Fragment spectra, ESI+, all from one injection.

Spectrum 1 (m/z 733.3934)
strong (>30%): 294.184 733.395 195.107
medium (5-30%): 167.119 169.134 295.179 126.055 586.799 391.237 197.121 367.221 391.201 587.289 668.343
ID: Low-mass fragments fit 169.134 C9H17N2O+. Retention 3.6 min.

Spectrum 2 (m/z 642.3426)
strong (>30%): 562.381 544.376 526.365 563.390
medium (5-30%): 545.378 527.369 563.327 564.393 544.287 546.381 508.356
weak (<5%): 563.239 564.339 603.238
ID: Tentative composition C34H53NNaO7S+. Retention 4.2 min.

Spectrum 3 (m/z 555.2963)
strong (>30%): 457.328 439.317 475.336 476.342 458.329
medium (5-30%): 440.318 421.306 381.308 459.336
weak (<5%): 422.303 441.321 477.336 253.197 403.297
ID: Composition C27H48NaO8S+; not identified further. Retention 4.3 min.

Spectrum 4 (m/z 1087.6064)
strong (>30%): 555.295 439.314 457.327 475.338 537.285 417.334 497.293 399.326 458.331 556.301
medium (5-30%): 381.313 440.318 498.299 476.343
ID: Composition C54H96NaO16S2+; not identified further. Retention 4.4 min.

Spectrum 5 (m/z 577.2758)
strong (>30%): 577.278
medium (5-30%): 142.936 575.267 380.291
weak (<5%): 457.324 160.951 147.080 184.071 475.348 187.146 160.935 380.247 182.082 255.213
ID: Unassigned. Retention 4.5 min.

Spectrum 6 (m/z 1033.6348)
strong (>30%): 481.297 401.340 [C27H45O2+] 482.299
medium (5-30%): 383.329 [C27H43O+] 463.287 402.344 365.319 [C27H41+] 384.333 483.297 464.290
weak (<5%): 499.308 366.323 215.179 403.347
ID: Tentative composition C54H97O14S2+. Retention 4.8 min.

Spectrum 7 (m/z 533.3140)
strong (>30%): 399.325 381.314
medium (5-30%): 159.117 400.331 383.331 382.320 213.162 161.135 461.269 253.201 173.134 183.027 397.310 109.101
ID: Composition C27H49O8S+; not identified further. Retention 4.8 min.

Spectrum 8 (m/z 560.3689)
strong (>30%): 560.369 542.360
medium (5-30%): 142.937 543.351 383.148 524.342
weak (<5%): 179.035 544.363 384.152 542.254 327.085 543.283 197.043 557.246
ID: Tentative composition C31H50N3O6+. Retention 4.9 min.

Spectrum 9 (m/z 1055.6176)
strong (>30%): 441.332 [C27H46NaO3+] 539.300 481.297 521.289 423.321 [C27H44NaO2+] 459.343 [C27H48NaO4+] 540.305 401.342
medium (5-30%): 405.310 [C27H42NaO+] 442.336 503.278 482.302 383.330 522.295
ID: Tentative composition C54H96NaO14S2+. Retention 5.1 min.

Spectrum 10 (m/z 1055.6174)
strong (>30%): 441.333 539.301 481.297 423.322 [C27H44NaO2+] 521.290 459.343 540.305
medium (5-30%): 401.340 442.339 503.279 405.311 [C27H42NaO+] 482.301 383.329 424.327
ID: Tentative composition C54H96NaO14S2+. Retention 5.1 min.

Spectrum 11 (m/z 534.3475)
strong (>30%): 383.331 [C24H47OS+] 401.339 481.293 463.288 [C27H43O4S+ (H9NO3 lost)] 203.178 [C15H23+]
medium (5-30%): 402.343 215.181 [C13H27S+] 384.332 243.211 [C18H27+] 365.320 189.163 [C14H21+] 201.163 [C15H21+] 163.149 [C12H19+] 135.115
ID: C27H52NO7S+; most likely C27H48O7S as [M+NH4]+. No structure assigned. This scan alone may not settle the call. Retention 5.1 min.

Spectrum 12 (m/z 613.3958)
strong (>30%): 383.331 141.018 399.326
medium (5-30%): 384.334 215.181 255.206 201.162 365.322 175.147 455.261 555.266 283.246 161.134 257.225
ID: Tentative composition C33H57O10+. Retention 5.2 min.

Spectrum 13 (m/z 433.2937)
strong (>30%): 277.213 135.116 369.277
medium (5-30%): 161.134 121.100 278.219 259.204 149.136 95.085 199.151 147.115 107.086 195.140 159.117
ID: Tentative composition C26H41O5+. Retention 5.2 min.

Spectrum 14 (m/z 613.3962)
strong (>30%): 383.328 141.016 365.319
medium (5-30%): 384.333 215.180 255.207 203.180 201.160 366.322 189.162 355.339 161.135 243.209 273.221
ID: Tentative composition C33H57O10+. This scan alone may not settle the call. Retention 5.2 min.

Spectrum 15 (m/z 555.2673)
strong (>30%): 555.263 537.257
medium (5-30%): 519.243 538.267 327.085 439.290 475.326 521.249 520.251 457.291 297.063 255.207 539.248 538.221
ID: Mass differences fit H2O to 537.257, H3PO4 to 457.291. Retention 5.3 min.

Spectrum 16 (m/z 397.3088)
strong (>30%): 397.309 [precursor] 159.117 [C12H15+] 161.131 [C12H17+] 173.134 213.164 [C16H21+] 145.102 [C11H13+] 105.070 [C8H9+] 199.149 [C15H19+] 185.132 [C14H17+] 133.100 [C10H13+]
medium (5-30%): 107.084 [C8H11+] 201.162 95.087 241.198
ID: C27H41O2+; most likely C27H44O4 as [M+H-2H2O]+. No structure assigned. Class: Steroids and steroid derivatives. Retention 5.3 min.

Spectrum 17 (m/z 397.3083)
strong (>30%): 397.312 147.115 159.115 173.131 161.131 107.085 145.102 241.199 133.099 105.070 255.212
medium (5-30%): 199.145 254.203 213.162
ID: Composition C27H41O2+; not identified further. Retention 5.3 min.

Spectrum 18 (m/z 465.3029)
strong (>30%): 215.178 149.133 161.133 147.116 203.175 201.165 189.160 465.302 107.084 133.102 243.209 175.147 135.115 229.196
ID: Low-mass fragments fit 161.133 C12H17+, 147.116 C11H15+, 133.102 C10H13+. Retention 5.4 min.

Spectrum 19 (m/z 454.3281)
strong (>30%): 184.073 [C5H15NO4P+] 104.107 [C5H14NO+]
medium (5-30%): 124.999 [C2H6O4P+] 454.328 [precursor] 280.259 185.076
weak (<5%): 98.982 105.109 155.008 145.099 143.013 119.086 215.172 181.030
ID: Likely the lipid LPC O-14:0 (C22H48NO6P, [M+H]+). Retention 5.5 min.

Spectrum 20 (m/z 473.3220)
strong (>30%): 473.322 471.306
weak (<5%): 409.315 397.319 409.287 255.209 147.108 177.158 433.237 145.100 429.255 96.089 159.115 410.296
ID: Tentative composition C27H46NaO5+. This scan alone may not settle the call. Retention 5.6 min.

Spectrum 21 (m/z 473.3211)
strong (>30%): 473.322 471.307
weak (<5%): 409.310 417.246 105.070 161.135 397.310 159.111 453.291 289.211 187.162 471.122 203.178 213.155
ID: Tentative composition C27H46NaO5+. Retention 5.6 min.

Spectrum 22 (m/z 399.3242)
strong (>30%): 161.132 [C12H17+] 399.325 [precursor] 147.115 [C11H15+] 133.101 [C10H13+] 175.146 135.115 107.083 215.179 [C16H23+] 109.100 121.100 189.163 [C14H21+] 95.085 [C7H11+] 149.134 201.162 [C15H21+]
ID: C27H43O2+; most likely C27H46O4 as [M+H-2H2O]+. No structure assigned. Retention 5.8 min.
Ranked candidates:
- 0.10 3beta,7beta-Dihydroxy-5beta-cholestan-26-oic acid, CC(CCCC(C)C1CCC2C3C(O)CC4CC(O)CCC4(C)C3CCC12C)C(=O)O as [M+H-2H2O]+
- 0.10 3-hydroxy-5-cholestenoic acid, CC(CCCC(C)C1CCC2C3CC=C4CC(O)CCC4(C)C3CCC12C)C(=O)O as [M+H-H2O]+
- 0.80 none of these

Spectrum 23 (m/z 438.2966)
strong (>30%): 266.284 [C18H36N+]
medium (5-30%): 284.297 267.286 364.251 140.070 [C7H10NO2+] 420.289 [C21H43NO5P+ (H2O lost)]
weak (<5%): 285.289 155.007 286.293 173.134 268.284 197.067 98.984 234.124
ID: Tentatively the lipid LPE O-16:1 (C21H44NO6P, [M+H]+). This scan alone may not settle the call. Retention 6.1 min.

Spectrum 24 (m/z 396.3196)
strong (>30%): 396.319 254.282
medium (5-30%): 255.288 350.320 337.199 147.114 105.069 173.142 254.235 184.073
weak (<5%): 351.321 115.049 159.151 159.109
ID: Low-mass fragments fit 115.049 C4H7N2O2+, 105.069 C8H9+. Retention 6.2 min.

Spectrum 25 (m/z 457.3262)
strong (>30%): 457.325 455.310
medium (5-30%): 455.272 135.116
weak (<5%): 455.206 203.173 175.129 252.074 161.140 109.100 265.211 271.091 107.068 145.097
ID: Tentative composition C27H46NaO4+. Another ion of the same compound would help confirm this. Retention 6.4 min.

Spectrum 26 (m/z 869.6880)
strong (>30%): 399.324 [C27H43O2+]
medium (5-30%): 400.326 397.309 [C27H41O2+] 398.314 215.177 401.328 243.208
weak (<5%): 189.165 203.178 237.185 201.161 229.197 235.171 223.172
ID: Tentative composition C54H93O8+. This scan alone may not settle the call. Retention 6.4 min.
Ranked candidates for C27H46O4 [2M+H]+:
- 0.30 3beta,7beta-Dihydroxy-5beta-cholestan-26-oic acid, CC(CCCC(C)C1CCC2C3C(O)CC4CC(O)CCC4(C)C3CCC12C)C(=O)O
- 0.70 none of these

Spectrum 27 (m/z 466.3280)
strong (>30%): 294.313 [C20H40N+]
medium (5-30%): 463.299 312.327 [C20H42NO+] 295.317 464.298 155.009
weak (<5%): 466.334 313.330 140.068 392.284 448.323 448.300 98.985 112.114
ID: Composition C23H49NO6P+; not identified further. This scan alone may not settle the call. Retention 6.5 min.

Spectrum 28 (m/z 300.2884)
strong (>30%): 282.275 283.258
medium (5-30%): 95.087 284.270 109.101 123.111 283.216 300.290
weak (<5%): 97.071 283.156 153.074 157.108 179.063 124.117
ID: Composition C18H38NO2+; not identified further. This scan alone may not settle the call. Retention 6.7 min.

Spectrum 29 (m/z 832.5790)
strong (>30%): 184.073 [C5H15NO4P+]
medium (5-30%): 146.981 649.517 832.578 [precursor] 341.316 507.269 773.510 [C45H74O8P+ (C3H9N lost)] 627.537 645.484 [C36H70O7P+] 650.466 649.469 207.996 774.506 [C44H73NO8P+ (C4H10 lost)]
weak (<5%): 185.079
ID: Likely the lipid PC 40:7 (C48H82NO8P, [M+H]+). Retention 6.9 min.

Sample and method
Source given for the study: animalia
Instrument: maXis
Preparation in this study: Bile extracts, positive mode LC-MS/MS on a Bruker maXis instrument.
Method: positive mode LC-MS/MS, maXis
Material: bile
Study: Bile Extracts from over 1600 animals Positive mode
Keywords: Bile Acids, Animals, Bile Salts
Accession: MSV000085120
